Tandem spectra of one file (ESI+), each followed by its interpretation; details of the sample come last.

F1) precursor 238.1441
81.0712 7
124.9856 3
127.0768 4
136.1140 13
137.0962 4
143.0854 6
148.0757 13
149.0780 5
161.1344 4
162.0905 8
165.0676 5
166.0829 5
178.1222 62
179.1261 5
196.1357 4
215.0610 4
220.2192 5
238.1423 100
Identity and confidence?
Tentative composition C13H20NO3+. Confidence 0.58. Elutes at 191 s.
Annotated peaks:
- m/z 238.1423 precursor
- m/z 178.1222 C11H16NO+
- m/z 162.0905 C10H12NO+
- m/z 148.0757 C9H10NO+
- m/z 143.0854 C11H11+
- m/z 137.0962 C9H13O+

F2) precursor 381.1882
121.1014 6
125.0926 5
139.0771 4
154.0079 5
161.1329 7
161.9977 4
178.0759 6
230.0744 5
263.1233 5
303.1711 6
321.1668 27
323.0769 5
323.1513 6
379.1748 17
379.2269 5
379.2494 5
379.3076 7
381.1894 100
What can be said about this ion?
Tentative composition C18H30NaO7+. Elutes at 192 s.

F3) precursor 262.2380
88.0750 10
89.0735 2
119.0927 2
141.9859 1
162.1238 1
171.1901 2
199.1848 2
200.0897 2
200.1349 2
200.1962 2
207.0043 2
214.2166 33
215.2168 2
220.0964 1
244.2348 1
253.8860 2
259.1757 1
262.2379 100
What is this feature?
Tentative composition C14H32NO3+. A better scan would help confirm this. Confidence 0.84. Elutes at 194 s.
Annotated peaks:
- m/z 262.2379 precursor
- m/z 214.2166 C13H28NO+
- m/z 88.0750 C4H10NO+

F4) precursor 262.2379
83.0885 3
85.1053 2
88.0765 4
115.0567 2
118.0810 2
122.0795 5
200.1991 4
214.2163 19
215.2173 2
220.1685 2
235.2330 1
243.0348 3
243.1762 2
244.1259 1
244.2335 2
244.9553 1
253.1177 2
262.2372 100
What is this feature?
Tentative composition C14H32NO3+. A better scan would help confirm this. Elutes at 195 s.

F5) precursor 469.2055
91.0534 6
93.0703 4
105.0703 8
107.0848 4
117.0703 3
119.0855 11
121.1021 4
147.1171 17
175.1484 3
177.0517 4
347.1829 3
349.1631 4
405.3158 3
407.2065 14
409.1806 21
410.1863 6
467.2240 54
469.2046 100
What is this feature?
Tentative composition C21H34NaO10+. A better scan would help confirm this. Elutes at 195 s.

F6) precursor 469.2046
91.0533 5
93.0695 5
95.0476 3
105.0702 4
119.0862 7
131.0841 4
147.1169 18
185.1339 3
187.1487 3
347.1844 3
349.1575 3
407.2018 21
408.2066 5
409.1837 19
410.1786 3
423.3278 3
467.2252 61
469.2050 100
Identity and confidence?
Ion C21H34NaO10+, likely [M+Na]+ of C21H34O10; structure open. A better scan would help confirm this. Confidence 0.83. Elutes at 196 s.
Annotated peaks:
- m/z 469.2050 precursor
- m/z 409.1837 C19H30NaO8+
- m/z 407.2018 C20H32NaO7+
- m/z 187.1487 C14H19+
- m/z 147.1169 C11H15+
- m/z 119.0862 C9H11+
- m/z 105.0702 C8H9+
- m/z 95.0476 C4H8NaO+
- m/z 93.0695 C7H9+
- m/z 91.0533 C7H7+

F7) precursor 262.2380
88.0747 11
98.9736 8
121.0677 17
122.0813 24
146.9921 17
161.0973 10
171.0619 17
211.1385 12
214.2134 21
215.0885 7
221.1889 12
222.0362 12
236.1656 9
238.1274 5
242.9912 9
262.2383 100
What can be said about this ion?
Tentative composition C14H32NO3+. A better scan would help confirm this. Elutes at 196 s.

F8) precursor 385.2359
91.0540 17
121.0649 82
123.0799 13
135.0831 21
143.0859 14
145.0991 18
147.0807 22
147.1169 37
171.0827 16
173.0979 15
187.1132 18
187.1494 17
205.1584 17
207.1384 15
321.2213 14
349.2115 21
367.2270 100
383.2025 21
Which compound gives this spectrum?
Ion C24H33O4+, likely [M+H]+ of C24H32O4; structure open. Class: Steroids and steroid derivatives. Confidence 0.75. Elutes at 197 s.
Annotated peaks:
- m/z 367.2270 C24H31O3+
- m/z 321.2213 C23H29O+
- m/z 207.1384 C13H19O2+
- m/z 205.1584 C14H21O+
- m/z 147.1169 C11H15+
- m/z 147.0807 C10H11O+
- m/z 143.0859 C11H11+
- m/z 123.0799 C8H11O+
- m/z 121.0649 C8H9O+
- m/z 91.0540 C7H7+

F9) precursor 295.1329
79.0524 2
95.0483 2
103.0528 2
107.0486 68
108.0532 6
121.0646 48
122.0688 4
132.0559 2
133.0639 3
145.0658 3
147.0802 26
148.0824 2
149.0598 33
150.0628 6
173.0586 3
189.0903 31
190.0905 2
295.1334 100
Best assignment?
Ion C19H19O3+, likely [M+H]+ of C19H18O3; structure open. Confidence 0.71. Elutes at 203 s.
Annotated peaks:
- m/z 295.1334 precursor
- m/z 189.0903 C12H13O2+
- m/z 149.0598 C9H9O2+
- m/z 147.0802 C10H11O+
- m/z 133.0639 C9H9O+
- m/z 121.0646 C8H9O+
- m/z 107.0486 C7H7O+

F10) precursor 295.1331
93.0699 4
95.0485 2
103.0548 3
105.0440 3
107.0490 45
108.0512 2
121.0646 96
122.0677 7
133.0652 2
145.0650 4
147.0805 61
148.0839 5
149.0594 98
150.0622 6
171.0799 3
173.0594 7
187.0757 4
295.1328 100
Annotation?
Ion C19H19O3+, likely [M+H]+ of C19H18O3; structure open. Confidence 0.72. Elutes at 204 s.
Annotated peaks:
- m/z 295.1328 precursor
- m/z 173.0594 C11H9O2+
- m/z 149.0594 C9H9O2+
- m/z 147.0805 C10H11O+
- m/z 145.0650 C10H9O+
- m/z 121.0646 C8H9O+
- m/z 107.0490 C7H7O+

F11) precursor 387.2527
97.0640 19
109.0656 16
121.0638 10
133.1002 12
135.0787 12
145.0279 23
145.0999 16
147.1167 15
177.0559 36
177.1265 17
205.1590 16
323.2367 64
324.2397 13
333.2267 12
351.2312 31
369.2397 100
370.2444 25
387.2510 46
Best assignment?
Ion C24H35O4+, likely [M+H]+ of C24H34O4; structure open. Elutes at 204 s.

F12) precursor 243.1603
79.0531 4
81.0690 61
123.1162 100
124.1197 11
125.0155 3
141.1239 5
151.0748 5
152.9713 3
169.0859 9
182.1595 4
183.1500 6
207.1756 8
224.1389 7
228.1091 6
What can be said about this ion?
Ion C13H23O4+, likely [M+H]+ of C13H22O4; structure open. A better scan would help confirm this. Confidence 0.81. Elutes at 205 s.
Annotated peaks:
- m/z 169.0859 C9H13O3+
- m/z 123.1162 C9H15+
- m/z 81.0690 C6H9+

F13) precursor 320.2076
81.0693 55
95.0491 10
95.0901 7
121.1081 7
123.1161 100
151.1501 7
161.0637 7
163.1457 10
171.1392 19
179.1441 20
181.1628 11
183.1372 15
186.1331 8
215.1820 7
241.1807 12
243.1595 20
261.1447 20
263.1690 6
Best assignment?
Tentative composition C15H30NO6+. A better scan would help confirm this. Confidence 0.82. Elutes at 206 s.
Annotated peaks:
- m/z 243.1595 C13H23O4+
- m/z 241.1807 C14H25O3+
- m/z 183.1372 C11H19O2+
- m/z 123.1161 C9H15+
- m/z 95.0491 C6H7O+
- m/z 81.0693 C6H9+

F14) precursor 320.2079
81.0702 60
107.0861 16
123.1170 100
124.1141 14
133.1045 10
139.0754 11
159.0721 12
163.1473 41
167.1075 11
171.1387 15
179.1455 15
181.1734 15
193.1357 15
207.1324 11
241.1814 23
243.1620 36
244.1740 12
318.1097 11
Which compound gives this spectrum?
Tentative composition C15H30NO6+. A better scan would help confirm this. Confidence 0.79. Elutes at 207 s.
Annotated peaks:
- m/z 171.1387 C10H19O2+
- m/z 167.1075 C10H15O2+
- m/z 163.1473 C12H19+
- m/z 139.0754 C8H11O2+
- m/z 123.1170 C9H15+
- m/z 107.0861 C8H11+
- m/z 81.0702 C6H9+

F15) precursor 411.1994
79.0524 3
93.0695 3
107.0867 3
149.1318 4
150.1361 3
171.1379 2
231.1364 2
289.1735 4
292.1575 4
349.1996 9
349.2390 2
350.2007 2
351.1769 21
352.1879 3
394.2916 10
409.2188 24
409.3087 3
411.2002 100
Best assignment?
Tentative composition C19H32NaO8+. Elutes at 208 s.

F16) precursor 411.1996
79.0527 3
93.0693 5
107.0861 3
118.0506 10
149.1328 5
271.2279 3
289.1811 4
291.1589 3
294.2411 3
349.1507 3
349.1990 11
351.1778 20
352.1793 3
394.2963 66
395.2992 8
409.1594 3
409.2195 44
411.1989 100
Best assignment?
Composition C19H32NaO8+; not identified further. A better scan would help confirm this. Elutes at 209 s.

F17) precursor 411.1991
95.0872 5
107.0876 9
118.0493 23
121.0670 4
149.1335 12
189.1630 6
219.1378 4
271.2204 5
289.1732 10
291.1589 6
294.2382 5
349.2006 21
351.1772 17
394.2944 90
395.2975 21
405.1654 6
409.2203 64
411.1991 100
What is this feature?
Composition C19H32NaO8+; not identified further. A better scan would help confirm this. Much of the strong signal is not assigned to this ion. Elutes at 210 s.

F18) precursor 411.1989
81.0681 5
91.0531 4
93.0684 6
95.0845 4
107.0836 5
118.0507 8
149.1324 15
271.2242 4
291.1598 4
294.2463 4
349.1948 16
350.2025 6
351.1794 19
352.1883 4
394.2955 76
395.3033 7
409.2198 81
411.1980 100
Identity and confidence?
Tentative composition C19H32NaO8+. Elutes at 211 s.

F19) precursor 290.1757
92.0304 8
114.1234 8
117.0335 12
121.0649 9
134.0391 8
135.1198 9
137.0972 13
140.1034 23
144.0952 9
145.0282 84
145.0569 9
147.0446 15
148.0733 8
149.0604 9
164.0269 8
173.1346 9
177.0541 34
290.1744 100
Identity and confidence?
Tentative composition C17H24NO3+. Confidence 0.80. Elutes at 211 s.
Annotated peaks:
- m/z 290.1744 precursor
- m/z 177.0541 C10H9O3+
- m/z 149.0604 C9H9O2+
- m/z 147.0446 C9H7O2+
- m/z 145.0282 C9H5O2+
- m/z 121.0649 C8H9O+
- m/z 117.0335 C8H5O+

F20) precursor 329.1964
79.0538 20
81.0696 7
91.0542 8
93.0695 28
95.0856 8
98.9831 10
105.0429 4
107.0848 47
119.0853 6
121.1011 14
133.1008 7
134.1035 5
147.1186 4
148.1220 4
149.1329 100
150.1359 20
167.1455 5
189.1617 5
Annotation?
Ion C17H29O6+, likely [M+H]+ of C17H28O6; structure open. Class: Carboxylic acids and derivatives. Confidence 0.86. Elutes at 212 s.
Annotated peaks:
- m/z 149.1329 C11H17+
- m/z 133.1008 C10H13+
- m/z 121.1011 C9H13+
- m/z 119.0853 C9H11+
- m/z 107.0848 C8H11+
- m/z 95.0856 C7H11+
- m/z 93.0695 C7H9+
- m/z 91.0542 C7H7+
- m/z 81.0696 C6H9+
- m/z 79.0538 C6H7+

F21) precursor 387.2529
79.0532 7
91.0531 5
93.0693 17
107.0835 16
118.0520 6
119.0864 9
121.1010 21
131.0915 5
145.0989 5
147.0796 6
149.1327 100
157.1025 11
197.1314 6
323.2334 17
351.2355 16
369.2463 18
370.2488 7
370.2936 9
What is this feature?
Ion C24H35O4+, likely [M+H]+ of C24H34O4; structure open. Confidence 0.85. Elutes at 213 s.
Annotated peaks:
- m/z 197.1314 C15H17+
- m/z 149.1327 C11H17+
- m/z 147.0796 C10H11O+
- m/z 121.1010 C9H13+
- m/z 119.0864 C9H11+
- m/z 93.0693 C7H9+
- m/z 79.0532 C6H7+
Ranked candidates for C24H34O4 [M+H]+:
- Bufalin, CC12CCC(O)CC1CCC1C2CCC2(C)C(c3ccc(=O)oc3)CCC12O, p=0.30
- 3,12-Dioxo-5beta-chol-14-en-24-oic Acid, CC(CCC(=O)O)C1CC=C2C3CCC4CC(=O)CCC4(C)C3CC(=O)C21C, p=0.17
- CC(CCC(=O)O)C1CCC2C3C(=O)C=C4C=C(O)CCC4(C)C3CCC12C, p=0.07
- 1,7-Dioxo-5beta-chol-2-en-24-oic acid, CC(CCC(=O)O)C1CCC2C3C(=O)CC4CC=CC(=O)C4(C)C3CCC12C, p=0.06
- none of these, p=0.40

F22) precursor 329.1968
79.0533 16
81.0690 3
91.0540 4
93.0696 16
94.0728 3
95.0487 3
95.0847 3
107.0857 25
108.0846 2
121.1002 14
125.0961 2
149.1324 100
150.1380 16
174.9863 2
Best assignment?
Ion C17H29O6+, likely [M+H]+ of C17H28O6; structure open. Class: Carboxylic acids and derivatives. Confidence 0.88. Elutes at 214 s.
Annotated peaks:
- m/z 149.1324 C11H17+
- m/z 121.1002 C9H13+
- m/z 107.0857 C8H11+
- m/z 93.0696 C7H9+
- m/z 91.0540 C7H7+
- m/z 79.0533 C6H7+

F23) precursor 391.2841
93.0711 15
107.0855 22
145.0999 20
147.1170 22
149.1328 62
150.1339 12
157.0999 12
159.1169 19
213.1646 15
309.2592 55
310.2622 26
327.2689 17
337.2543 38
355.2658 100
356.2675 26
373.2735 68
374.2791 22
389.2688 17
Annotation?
Ion C24H39O4+, likely [M+H]+ of C24H38O4; structure open. Class: Steroids and steroid derivatives. Confidence 0.94. Elutes at 214 s.
Annotated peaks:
- m/z 373.2735 C24H37O3+
- m/z 337.2543 C24H33O+
- m/z 327.2689 C23H35O+
- m/z 309.2592 C23H33+
- m/z 213.1646 C16H21+
- m/z 159.1169 C12H15+
- m/z 149.1328 C11H17+
- m/z 147.1170 C11H15+
- m/z 107.0855 C8H11+
Ranked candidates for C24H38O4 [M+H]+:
- 12-Ketolithocholic acid, CC(CCC(=O)O)C1CCC2C3CCC4CC(O)CCC4(C)C3CC(=O)C12C, p=0.20
- 3beta-Hydroxy-11-oxo-5beta-cholan-24-oic Acid, CC(CCC(=O)O)C1CCC2C3CCC4CC(O)CCC4(C)C3C(=O)CC12C, p=0.06
- 3a,7k-chenodeoxy-cholic-acid, CC(CCC(=O)O)C1CCC2C3C(=O)CC4CC(O)CCC4(C)C3CCC12C, p=0.06
- 7beta-Hydroxy-12-oxo-5beta-cholan-24-oic Acid, CC(CCC(=O)O)C1CCC2C3C(O)CC4CCCCC4(C)C3CC(=O)C12C, p=0.03
- none of these, p=0.65

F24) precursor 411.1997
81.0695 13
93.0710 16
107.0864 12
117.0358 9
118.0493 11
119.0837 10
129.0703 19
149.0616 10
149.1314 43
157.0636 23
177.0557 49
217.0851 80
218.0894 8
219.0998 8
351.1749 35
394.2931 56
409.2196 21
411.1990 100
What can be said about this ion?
Composition C19H32NaO8+; not identified further. A better scan would help confirm this. Elutes at 214 s.

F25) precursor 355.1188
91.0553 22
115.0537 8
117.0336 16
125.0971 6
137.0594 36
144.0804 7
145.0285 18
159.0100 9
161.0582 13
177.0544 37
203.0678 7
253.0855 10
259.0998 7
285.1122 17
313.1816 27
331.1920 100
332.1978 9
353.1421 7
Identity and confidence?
Tentative composition C20H19O6+. A better scan would help confirm this. Elutes at 215 s.

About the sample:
Species: Homo sapiens
Acquired on: maXis
Sample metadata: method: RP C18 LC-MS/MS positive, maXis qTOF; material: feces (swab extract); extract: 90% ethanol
Title: AMG 500 antibiotics 09222016
Accession: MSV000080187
